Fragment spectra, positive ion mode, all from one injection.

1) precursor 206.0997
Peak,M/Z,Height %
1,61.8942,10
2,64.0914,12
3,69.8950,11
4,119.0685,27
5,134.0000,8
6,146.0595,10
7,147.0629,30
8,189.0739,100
Ion formula C11H13N2O2+; adduct and structure open. What was isolated is the M+1 isotope of that ion. RT = 8.3 min

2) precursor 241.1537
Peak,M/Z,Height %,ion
1,58.0658,34,C3H8N+ (C9H13NO3 lost)
2,59.9340,3,
3,65.0907,2,
4,69.8919,3,
5,69.9207,3,
6,70.0657,6,C4H8N+ (C8H13NO3 lost)
7,71.9367,2,
8,79.9242,4,
9,84.0813,9,C5H10N+ (C7H11NO3 lost)
10,90.9661,3,
11,133.9967,3,
12,139.0824,2,
13,199.1318,2,
14,213.8060,10,
15,241.1544,100,C12H21N2O3+ precursor
Ion formula probably C12H21N2O3+. RT = 8.8 min

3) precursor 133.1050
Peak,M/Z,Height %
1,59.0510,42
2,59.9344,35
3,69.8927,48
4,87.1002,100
Ion formula probably C6H14NO2+. What was isolated is the M+1 isotope of that ion. RT = 8.0 min

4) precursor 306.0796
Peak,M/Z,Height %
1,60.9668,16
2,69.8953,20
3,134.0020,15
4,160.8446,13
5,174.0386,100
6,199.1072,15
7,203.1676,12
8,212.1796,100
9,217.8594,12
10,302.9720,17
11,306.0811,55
Ion formula C10H13N5NaO5+; adduct and structure open. Another ion of the same compound would help confirm this. Much of the strong signal is not assigned to this ion. RT = 9.0 min

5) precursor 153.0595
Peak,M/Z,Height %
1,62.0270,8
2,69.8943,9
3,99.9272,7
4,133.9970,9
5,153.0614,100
Ion formula probably C5H6N5O+. What was isolated is the M+1 isotope of that ion. RT = 8.6 min

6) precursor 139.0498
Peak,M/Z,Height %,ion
1,62.0274,7,
2,62.9788,9,
3,64.9457,9,
4,66.0343,10,C4H4N+ (C2H3NO2 lost)
5,92.1106,11,
6,93.0451,52,C5H5N2+ (CH2O2 lost)
7,95.0607,24,C5H7N2+ (CO2 lost)
8,121.0396,100,C6H5N2O+ (H2O lost)
9,133.9953,9,
10,139.0501,83,C6H7N2O2+ precursor
[M+H]+ of C6H6N2O2, probably Urocanic acid, O=C(O)C=Cc1cnc[nH]1. Class: Azoles. RT = 8.7 min.
Candidates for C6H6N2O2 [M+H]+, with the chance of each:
Urocanic acid, O=C(O)C=Cc1cnc[nH]1: 0.78
something else: 0.22

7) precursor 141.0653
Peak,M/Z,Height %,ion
1,55.9374,5,
2,62.0946,5,
3,64.9462,7,
4,95.0608,100,C5H7N2+ (CH2O2 lost)
5,95.9296,6,
6,141.0658,7,C6H9N2O2+ precursor
C6H9N2O2+; most likely C6H8N2O2 as [M+H]+. No structure assigned. RT = 7.8 min.
Candidates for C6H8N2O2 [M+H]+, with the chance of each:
Methylimidazoleacetic acid, Cn1cnc(CC(=O)O)c1: 0.32
something else: 0.68

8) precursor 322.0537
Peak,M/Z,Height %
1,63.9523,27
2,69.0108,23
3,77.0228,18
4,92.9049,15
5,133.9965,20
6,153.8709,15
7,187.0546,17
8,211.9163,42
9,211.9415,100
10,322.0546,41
Reads as inorganic or metal-containing ion. RT = 9.1 min

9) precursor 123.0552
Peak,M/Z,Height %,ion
1,54.0344,2,
2,59.0532,2,
3,64.0930,2,
4,68.0502,8,C4H6N+ (C2HNO lost)
5,69.9669,2,
6,81.0453,100,C4H5N2+ (C2H2O lost)
7,82.9535,2,
8,90.0216,2,
9,95.0608,36,C5H7N2+ (CO lost)
10,99.0554,5,
11,123.0554,34,C6H7N2O+ precursor
[M+H-H2O]+ of C6H8N2O2, probably imidazole propionate, O=C(O)CCc1c[nH]cn1. Class: Azoles. RT = 8.9 min.
Candidates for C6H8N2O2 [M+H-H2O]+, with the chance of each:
imidazole propionate, O=C(O)CCc1c[nH]cn1: 0.81
something else: 0.19

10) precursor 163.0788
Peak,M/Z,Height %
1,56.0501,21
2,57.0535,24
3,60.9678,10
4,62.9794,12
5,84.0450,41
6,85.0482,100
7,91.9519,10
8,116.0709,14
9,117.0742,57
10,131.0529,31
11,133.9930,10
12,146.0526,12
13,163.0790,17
Ion formula C6H12NO4+; adduct and structure open. What was isolated is the M+1 isotope of that ion. RT = 8.3 min

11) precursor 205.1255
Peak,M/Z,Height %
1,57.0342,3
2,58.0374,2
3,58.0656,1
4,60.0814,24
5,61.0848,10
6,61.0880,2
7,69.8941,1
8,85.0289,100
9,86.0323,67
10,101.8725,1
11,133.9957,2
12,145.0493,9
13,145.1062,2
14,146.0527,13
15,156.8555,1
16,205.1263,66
Ion formula C9H18NO4+; adduct and structure open. What was isolated is the M+1 isotope of that ion. RT = 9.5 min

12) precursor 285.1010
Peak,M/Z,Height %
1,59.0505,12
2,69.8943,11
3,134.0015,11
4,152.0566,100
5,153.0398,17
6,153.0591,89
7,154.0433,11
Ion formula C10H14N5O5+; adduct and structure open. What was isolated is the M+1 isotope of that ion. RT = 9.1 min

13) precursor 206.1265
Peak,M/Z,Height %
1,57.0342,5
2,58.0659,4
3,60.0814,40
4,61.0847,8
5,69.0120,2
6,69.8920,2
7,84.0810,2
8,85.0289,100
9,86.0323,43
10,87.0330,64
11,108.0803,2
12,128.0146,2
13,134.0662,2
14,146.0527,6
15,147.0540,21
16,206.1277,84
Neutral losses: C3H9N to 147.0540. No formula scored well. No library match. RT = 9.5 min

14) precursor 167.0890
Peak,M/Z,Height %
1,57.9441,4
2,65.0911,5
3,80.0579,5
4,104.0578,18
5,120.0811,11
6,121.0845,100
Ion formula C9H12NO2+; adduct and structure open. What was isolated is the M+1 isotope of that ion. RT = 7.3 min

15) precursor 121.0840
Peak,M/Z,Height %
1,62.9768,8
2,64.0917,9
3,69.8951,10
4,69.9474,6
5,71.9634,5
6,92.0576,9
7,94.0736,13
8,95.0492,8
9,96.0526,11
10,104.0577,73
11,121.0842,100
Ion formula probably C8H10N+. What was isolated is the M+1 isotope of that ion. RT = 7.2 min

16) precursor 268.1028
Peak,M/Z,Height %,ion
1,61.8949,5,
2,62.9787,3,
3,69.8958,5,
4,76.0479,3,
5,136.0615,100,C5H6N5+ (C5H8O4 lost)
6,212.8700,20,
7,221.0922,3,
8,268.1032,15,C10H14N5O4+ precursor
Ion formula probably C10H14N5O4+. RT = 7.1 min.
Candidates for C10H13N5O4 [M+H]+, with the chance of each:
2-(hydroxymethyl)-5-(2-imino-1H-purin-9-yl)oxolane-3,4-diol, N=c1nc2c(c[nH]1)ncn2C1OC(CO)C(O)C1O: 0.11
2-(6-aminopurin-9-yl)-5-methoxyoxolane-3,4-diol, COC1OC(n2cnc3c(N)ncnc32)C(O)C1O: 0.08
Adenosine, Nc1ncnc2c1ncn2C1OC(CO)C(O)C1O: 0.07
something else: 0.74

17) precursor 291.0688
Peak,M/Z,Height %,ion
1,55.0656,3,
2,62.0948,3,
3,69.8949,3,
4,134.0017,5,
5,159.0276,100,C5H4N4NaO+ (C5H8O4 lost)
6,217.9826,4,
7,291.0699,22,C10H12N4NaO5+ precursor
Tentatively Inosine, O=c1nc[nH]c2c1ncn2C1OC(CO)C(O)C1O or a related isomer (C10H12N4O5, [M+Na]+). RT = 7.6 min.
Candidates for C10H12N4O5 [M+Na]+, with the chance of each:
Inosine, O=c1nc[nH]c2c1ncn2C1OC(CO)C(O)C1O: 0.48
something else: 0.52

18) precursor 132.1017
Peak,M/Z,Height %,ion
1,56.9461,7,
2,69.0113,7,
3,69.8928,8,
4,86.0969,100,C5H12N+ (CH2O2 lost)
C6H14NO2+; most likely C6H13NO2 as [M+H]+. No structure assigned. Class: Carboxylic acids and derivatives. RT = 7.9 min.
Candidates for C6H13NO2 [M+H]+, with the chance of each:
Isoleucine, CCC(C)C(N)C(=O)O: 0.27
Leucine, CC(C)CC(N)C(=O)O: 0.05
something else: 0.68

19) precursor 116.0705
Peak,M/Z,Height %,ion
1,56.0501,100,C3H6N+ (C2H4O2 lost)
2,57.5815,6,
3,60.1260,6,
4,61.6270,8,
5,62.0967,5,
6,62.2213,9,
7,63.2535,6,
8,65.5253,8,
9,67.3112,7,
10,69.8911,5,
11,78.3274,6,
12,78.3598,8,
13,84.0448,72,C4H6NO+ (CH4O lost)
14,84.6901,9,
15,88.4607,7,
16,91.6835,6,
17,100.6483,6,
Ion formula probably C5H10NO2+. Possibly formed in the source. RT = 8.3 min

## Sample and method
Sample origin: Mus musculus
Mass spectrometer: Thermo Q Exactive Orbitrap
Study design: Mouse pups with oxygen-induced retinopathy were given L-serine or vehicle by intraperitoneal injection from postnatal day 12 to 16. Retinas were collected at postnatal day 17 for metabolomics to test how serine supplementation changes retinal metabolism.
This injection: strain: C57BL/6J; material: retina; dose: 0.6 ug/g body weight; treatment: L-serine; health: oxygen-induced retinopathy; time: postnatal day 17
Title: Exogenous L-serine supply protects against retinopathy of prematurity in a murine model
Accession: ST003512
